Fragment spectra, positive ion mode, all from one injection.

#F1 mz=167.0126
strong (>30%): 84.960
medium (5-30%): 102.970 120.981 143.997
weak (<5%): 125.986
Likely inorganic or metal-containing ion. RT 386 s.

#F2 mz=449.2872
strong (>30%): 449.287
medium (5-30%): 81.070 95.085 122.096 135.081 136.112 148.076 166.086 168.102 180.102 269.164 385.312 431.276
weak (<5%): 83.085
Mass differences fit H2O to 431.276. Low-mass fragments fit 136.112 C9H14N+, 135.081 C9H11O+, 122.096 C8H12N+, 95.085 C7H11+, 83.085 C6H11+, 81.070 C6H9+. No formula scored well. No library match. RT 358 s.

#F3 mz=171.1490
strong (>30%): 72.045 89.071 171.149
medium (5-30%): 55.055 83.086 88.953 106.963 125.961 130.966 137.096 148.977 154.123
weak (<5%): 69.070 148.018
[M+H]+ of C9H18N2O, probably 3-Cyclohexyl-1,1-dimethylurea, CN(C)C(=O)NC1CCCCC1. RT 338 s.
Possible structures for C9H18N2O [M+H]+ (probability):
3-Cyclohexyl-1,1-dimethylurea, CN(C)C(=O)NC1CCCCC1 72%
none of these 28%
Annotated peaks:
55.055: C4H7+
72.045: C3H6NO+
83.086: C6H11+ (*C1CCCCC1)
89.071: C3H9N2O+
154.123: C9H16NO+
171.149: precursor

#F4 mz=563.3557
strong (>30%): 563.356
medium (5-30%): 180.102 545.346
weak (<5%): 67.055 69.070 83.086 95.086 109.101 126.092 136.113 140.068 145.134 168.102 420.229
Mass differences fit H2O to 545.346. Low-mass fragments fit 145.134 C7H17N2O+, 136.113 C9H14N+, 126.092 C7H12NO+, 109.101 C8H13+, 95.086 C7H11+, 83.086 C6H11+, 69.070 C5H9+, 67.055 C5H7+. Ranked ion formulas (unconfirmed): C31H48N4NaO4+ (score 0.09, explains 96%). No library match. RT 318 s.

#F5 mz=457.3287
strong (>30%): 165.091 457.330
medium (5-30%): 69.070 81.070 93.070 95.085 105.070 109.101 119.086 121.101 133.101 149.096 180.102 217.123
Ion C29H45O4+, likely [M+H]+ of C29H44O4; structure open. Likely class: Prenol lipids. RT 329 s.
Possible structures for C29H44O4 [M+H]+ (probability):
CC(=CCCC(C)=CCCC1(C)CCc2c(C)c(O)c(C)c(C)c2O1)CCC=C(CO)CO 15%
CC(=CCCC1(C)CCc2c(C)c(O)c(C)c(C)c2O1)CCC=C(C)CCCC(C)C(=O)O (in silico) 5%
none of these 80%
Annotated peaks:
69.070: C5H9+
81.070: C6H9+
93.070: C7H9+
95.085: C7H11+
105.070: C8H9+
109.101: C8H13+
119.086: C9H11+
121.101: C9H13+
133.101: C10H13+
149.096: C10H13O+
165.091: C10H13O2+
217.123: C14H17O2+
457.330: precursor

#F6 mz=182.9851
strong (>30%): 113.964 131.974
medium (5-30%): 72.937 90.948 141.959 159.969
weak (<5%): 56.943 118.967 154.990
Likely inorganic or metal-containing ion. RT 393 s.

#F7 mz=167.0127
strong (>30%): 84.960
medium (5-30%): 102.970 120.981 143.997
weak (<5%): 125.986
Likely inorganic or metal-containing ion. RT 370 s.

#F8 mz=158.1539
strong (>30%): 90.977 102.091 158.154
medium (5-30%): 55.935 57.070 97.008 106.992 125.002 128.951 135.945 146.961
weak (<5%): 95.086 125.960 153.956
Ion C9H20NO+, likely [M+H]+ of C9H19NO; structure open. RT 353 s.

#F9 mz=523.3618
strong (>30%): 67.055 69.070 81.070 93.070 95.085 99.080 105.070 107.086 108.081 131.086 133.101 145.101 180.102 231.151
Low-mass fragments fit 145.101 C11H13+, 133.101 C10H13+, 131.086 C10H11+, 108.081 C7H10N+, 107.086 C8H11+, 105.070 C8H9+, 99.080 C6H11O+, 95.085 C7H11+, 93.070 C7H9+, 81.070 C6H9+, 69.070 C5H9+, 67.055 C5H7+. No formula scored well. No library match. RT 317 s.

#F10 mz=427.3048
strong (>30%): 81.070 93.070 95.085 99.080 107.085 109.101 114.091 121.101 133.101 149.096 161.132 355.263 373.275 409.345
Ion C24H43O6+, likely [M+H]+ of C24H42O6; structure open. RT 333 s.
Annotated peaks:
81.070: C6H9+
93.070: C7H9+
95.085: C7H11+
99.080: C6H11O+
107.085: C8H11+
109.101: C8H13+
121.101: C9H13+
133.101: C10H13+
149.096: C10H13O+
161.132: C12H17+
355.263: C24H35O2+
373.275: C24H37O3+

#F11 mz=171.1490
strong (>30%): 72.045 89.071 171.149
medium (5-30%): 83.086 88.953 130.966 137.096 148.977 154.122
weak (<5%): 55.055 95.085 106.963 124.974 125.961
[M+H]+ of C9H18N2O, probably 3-Cyclohexyl-1,1-dimethylurea, CN(C)C(=O)NC1CCCCC1. RT 369 s.
Possible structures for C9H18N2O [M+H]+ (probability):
3-Cyclohexyl-1,1-dimethylurea, CN(C)C(=O)NC1CCCCC1 72%
none of these 28%
Annotated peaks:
55.055: C4H7+
72.045: C3H6NO+
83.086: C6H11+ (*C1CCCCC1)
89.071: C3H9N2O+
154.122: C9H16NO+
171.149: precursor

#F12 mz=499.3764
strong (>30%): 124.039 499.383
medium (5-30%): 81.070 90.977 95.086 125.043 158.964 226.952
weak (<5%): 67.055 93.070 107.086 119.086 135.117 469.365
Low-mass fragments fit 124.039 C6H6NO2+, 95.086 C7H11+, 81.070 C6H9+. No formula scored well. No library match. RT 405 s.

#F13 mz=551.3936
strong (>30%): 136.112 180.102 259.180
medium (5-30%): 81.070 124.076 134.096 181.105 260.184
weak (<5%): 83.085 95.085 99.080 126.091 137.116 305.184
Low-mass fragments fit 136.112 C9H14N+, 134.096 C9H12N+, 81.070 C6H9+. No formula scored well. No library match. RT 338 s.

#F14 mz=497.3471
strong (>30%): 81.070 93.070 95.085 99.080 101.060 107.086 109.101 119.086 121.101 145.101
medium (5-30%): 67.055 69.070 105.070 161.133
Ranked ion formulas (unconfirmed): C28H49O7+ (score 0.85, explains 100%). The first would be C28H48O7 as [M+H]+. Assuming C28H49O7+: assigned ions: 161.133 C12H17+, 145.101 C11H13+, 121.101 C9H13+, 119.086 C9H11+, 109.101 C8H13+, 107.086 C8H11+, 105.070 C8H9+, 101.060 C5H9O2+, 99.080 C6H11O+, 95.085 C7H11+, 93.070 C7H9+, 81.070 C6H9+, 69.070 C5H9+, 67.055 C5H7+. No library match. RT 342 s.

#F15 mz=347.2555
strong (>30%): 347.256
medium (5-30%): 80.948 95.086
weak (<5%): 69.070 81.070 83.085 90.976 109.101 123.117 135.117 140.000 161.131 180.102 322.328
Best ion formula, uncertain: C20H36NaO3+. This ion alone may not settle the call. RT 380 s.
Annotated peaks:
69.070: C5H9+
81.070: C6H9+
83.085: C6H11+
95.086: C7H11+
109.101: C8H13+
123.117: C9H15+
135.117: C10H15+
347.256: precursor

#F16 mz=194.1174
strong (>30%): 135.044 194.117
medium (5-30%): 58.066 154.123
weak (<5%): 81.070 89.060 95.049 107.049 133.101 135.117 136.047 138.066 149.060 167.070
Tentatively (4-carboxyphenyl)methyl-trimethylazanium, C[N+](C)(C)Cc1ccc(C(=O)O)cc1 (C11H16NO2, [M]+). RT 353 s.
Possible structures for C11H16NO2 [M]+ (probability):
(4-carboxyphenyl)methyl-trimethylazanium, C[N+](C)(C)Cc1ccc(C(=O)O)cc1 55%
(3-carboxyphenyl)methyl-trimethylazanium, C[N+](C)(C)Cc1cccc(C(=O)O)c1 6%
none of these 39%
Annotated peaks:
58.066: C3H8N+
95.049: C6H7O+
107.049: C7H7O+
135.044: C8H7O2+
194.117: precursor

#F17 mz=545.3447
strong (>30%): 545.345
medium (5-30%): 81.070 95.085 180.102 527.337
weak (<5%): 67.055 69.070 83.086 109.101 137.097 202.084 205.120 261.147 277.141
Best ion formula, uncertain: C30H50NaO7+. RT 320 s.
Annotated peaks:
67.055: C5H7+
69.070: C5H9+
81.070: C6H9+
83.086: C6H11+
95.085: C7H11+
109.101: C8H13+
137.097: C9H13O+
205.120: C11H18NaO2+
261.147: C14H22NaO3+
277.141: C14H22NaO4+
527.337: C30H48NaO6+
545.345: precursor

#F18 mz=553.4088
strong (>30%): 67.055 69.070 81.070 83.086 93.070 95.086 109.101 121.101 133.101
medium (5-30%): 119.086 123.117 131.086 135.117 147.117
Best ion formula, uncertain: C32H57O7+. This ion alone may not settle the call. RT 391 s.
Annotated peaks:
67.055: C5H7+
69.070: C5H9+
81.070: C6H9+
83.086: C6H11+
93.070: C7H9+
95.086: C7H11+
109.101: C8H13+
119.086: C9H11+
121.101: C9H13+
123.117: C9H15+
131.086: C10H11+
133.101: C10H13+
135.117: C10H15+
147.117: C11H15+

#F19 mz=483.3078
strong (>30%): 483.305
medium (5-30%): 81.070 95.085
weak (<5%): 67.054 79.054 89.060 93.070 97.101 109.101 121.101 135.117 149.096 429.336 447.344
Low-mass fragments fit 149.096 C10H13O+, 135.117 C10H15+, 121.101 C9H13+, 109.101 C8H13+, 97.101 C7H13+, 95.085 C7H11+, 93.070 C7H9+, 89.060 C4H9O2+, 81.070 C6H9+, 79.054 C6H7+, 67.054 C5H7+. Possible markers: 89.060 (polyethylene glycol unit). Ranked ion formulas (unconfirmed): C23H48O8P+ (score 0.37, explains 78%); C30H43O5+ (score 0.11, explains 78%). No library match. RT 372 s.

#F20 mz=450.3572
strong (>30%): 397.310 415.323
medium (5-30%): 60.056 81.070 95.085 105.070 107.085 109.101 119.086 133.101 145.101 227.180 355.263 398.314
Ion C27H48NO4+, likely [M+NH4]+ of C27H44O4; structure open. Likely class: Steroids and steroid derivatives. RT 385 s.
Possible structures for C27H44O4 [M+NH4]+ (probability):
3beta,7alpha-Dihydroxy-5-cholestenoate, CC(CCCC(C)C1CCC2C3C(O)C=C4CC(O)CCC4(C)C3CCC12C)C(=O)O 17%
CC(CCCC(C)C1CCC2C3=CCC4CC(O)CCC4(C)C3CC(O)C21C)C(=O)O (in silico) 3%
none of these 80%
Annotated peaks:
81.070: C6H9+
95.085: C7H11+
105.070: C8H9+
107.085: C8H11+
109.101: C8H13+
119.086: C9H11+
133.101: C10H13+
145.101: C11H13+
227.180: C17H23+
355.263: C24H35O2+
397.310: C27H41O2+
415.323: C27H43O3+

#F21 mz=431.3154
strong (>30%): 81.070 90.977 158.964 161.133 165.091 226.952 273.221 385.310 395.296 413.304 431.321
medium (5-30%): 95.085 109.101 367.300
Ion C27H43O4+, likely [M+H]+ of C27H42O4; structure open. RT 369 s.
Annotated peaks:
81.070: C6H9+
95.085: C7H11+
109.101: C8H13+
161.133: C12H17+
165.091: C10H13O2+
273.221: C19H29O+
367.300: C26H39O+
385.310: C26H41O2+
395.296: C27H39O2+
413.304: C27H41O3+
431.321: precursor

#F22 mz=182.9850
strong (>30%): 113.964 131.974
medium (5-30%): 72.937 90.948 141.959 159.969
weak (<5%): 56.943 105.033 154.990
Likely inorganic or metal-containing ion. RT 360 s.

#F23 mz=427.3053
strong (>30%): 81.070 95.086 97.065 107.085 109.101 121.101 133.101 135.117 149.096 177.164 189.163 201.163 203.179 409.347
Best ion formula, uncertain: C22H44NaO6+. RT 366 s.
Annotated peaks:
81.070: C6H9+
95.086: C7H11+
97.065: C6H9O+
107.085: C8H11+
109.101: C8H13+
121.101: C9H13+
133.101: C10H13+
135.117: C10H15+
149.096: C10H13O+
177.164: C13H21+
189.163: C14H21+
201.163: C15H21+
203.179: C15H23+

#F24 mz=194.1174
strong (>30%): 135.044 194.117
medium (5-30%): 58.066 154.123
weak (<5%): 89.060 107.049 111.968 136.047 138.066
Tentatively (4-carboxyphenyl)methyl-trimethylazanium, C[N+](C)(C)Cc1ccc(C(=O)O)cc1 (C11H16NO2, [M]+). RT 368 s.
Possible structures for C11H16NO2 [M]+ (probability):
(4-carboxyphenyl)methyl-trimethylazanium, C[N+](C)(C)Cc1ccc(C(=O)O)cc1 56%
(3-carboxyphenyl)methyl-trimethylazanium, C[N+](C)(C)Cc1cccc(C(=O)O)c1 6%
none of these 38%
Annotated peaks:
58.066: C3H8N+
107.049: C7H7O+
135.044: C8H7O2+
194.117: precursor

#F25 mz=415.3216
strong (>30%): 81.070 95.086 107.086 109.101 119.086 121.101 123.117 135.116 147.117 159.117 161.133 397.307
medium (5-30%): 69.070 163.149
Low-mass fragments fit 163.149 C12H19+, 161.133 C12H17+, 159.117 C12H15+, 147.117 C11H15+, 135.116 C10H15+, 123.117 C9H15+, 121.101 C9H13+, 119.086 C9H11+, 109.101 C8H13+, 107.086 C8H11+, 95.086 C7H11+, 81.070 C6H9+, 69.070 C5H9+. No formula scored well. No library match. RT 379 s.

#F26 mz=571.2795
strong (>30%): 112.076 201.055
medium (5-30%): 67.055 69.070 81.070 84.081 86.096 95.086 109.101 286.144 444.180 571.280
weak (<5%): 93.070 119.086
Ion C34H39N2O6+, likely [M+H]+ of C34H38N2O6; structure open. Likely class: Benzodioxoles. RT 363 s.
Possible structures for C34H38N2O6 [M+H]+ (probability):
O=C(C=CC1C(c2ccc3c(c2)OCO3)C(C=CC(=O)N2CCCCC2)C1c1ccc2c(c1)OCO2)N1CCCCC1 15%
Pipercyclobutanamide A(rel), O=C(C=CC1C(C=Cc2ccc3c(c2)OCO3)C(C(=O)N2CCCCC2)C1c1ccc2c(c1)OCO2)N1CCCCC1 11%
O=C(C=CC1C(c2ccc3c(c2)OCO3)C=CC(C(=O)N2CCCCC2)C1c1ccc2c(c1)OCO2)N1CCCCC1 9%
O=C(C1C(C=Cc2ccc3c(c2)OCO3)C(C=Cc2ccc3c(c2)OCO3)C1C(=O)N1CCCCC1)N1CCCCC1 4%
O=C(C1C=CC(c2ccc3c(c2)OCO3)C(C=Cc2ccc3c(c2)OCO3)C1C(=O)N1CCCCC1)N1CCCCC1 3%
none of these 58%
Annotated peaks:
67.055: C5H7+
69.070: C5H9+
81.070: C6H9+
84.081: C5H10N+
86.096: C5H12N+
95.086: C7H11+
109.101: C8H13+
112.076: C6H10NO+
201.055: C12H9O3+
286.144: C17H20NO3+
444.180: C27H26NO5+
571.280: precursor

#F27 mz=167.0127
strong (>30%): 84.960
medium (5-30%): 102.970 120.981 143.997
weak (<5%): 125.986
Likely inorganic or metal-containing ion. RT 339 s.

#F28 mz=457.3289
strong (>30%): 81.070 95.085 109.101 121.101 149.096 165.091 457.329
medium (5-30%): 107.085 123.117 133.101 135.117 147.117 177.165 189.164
Best ion formula, uncertain: C29H45O4+. Likely class: Prenol lipids. This scan alone may not settle the call. RT 396 s.
Possible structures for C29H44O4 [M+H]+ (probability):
CC(=CCCC(C)=CCCC1(C)CCc2c(C)c(O)c(C)c(C)c2O1)CCC=C(CO)CO 19%
CC(=CCCC1(C)CCc2c(C)c(O)c(C)c(C)c2O1)CCC=C(C)CCCC(C)C(=O)O (in silico) 5%
none of these 76%
Annotated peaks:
81.070: C6H9+
95.085: C7H11+
107.085: C8H11+
109.101: C8H13+
121.101: C9H13+
123.117: C9H15+
133.101: C10H13+
135.117: C10H15+
147.117: C11H15+
149.096: C10H13O+
165.091: C10H13O2+
177.165: C13H21+
189.164: C14H21+
457.329: precursor

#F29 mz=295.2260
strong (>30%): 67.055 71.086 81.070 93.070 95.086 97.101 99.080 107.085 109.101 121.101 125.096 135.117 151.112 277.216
Ion C18H31O3+, likely [M+H]+ of C18H30O3; structure open. Likely class: Fatty Acyls. RT 320 s.
Annotated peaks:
67.055: C5H7+
71.086: C5H11+
81.070: C6H9+
93.070: C7H9+
95.086: C7H11+
97.101: C7H13+
99.080: C6H11O+
107.085: C8H11+
109.101: C8H13+
121.101: C9H13+
125.096: C8H13O+
135.117: C10H15+
151.112: C10H15O+
277.216: C18H29O2+

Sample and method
Organism or sample type: Homo sapiens
Acquired on: Q Exactive
Method: C18 RP UHPLC positive, Q Exactive
Treatment: stored dry (no buffer)
Material: stool
Project: Neurogerm Core buffer-stored samples.
MassIVE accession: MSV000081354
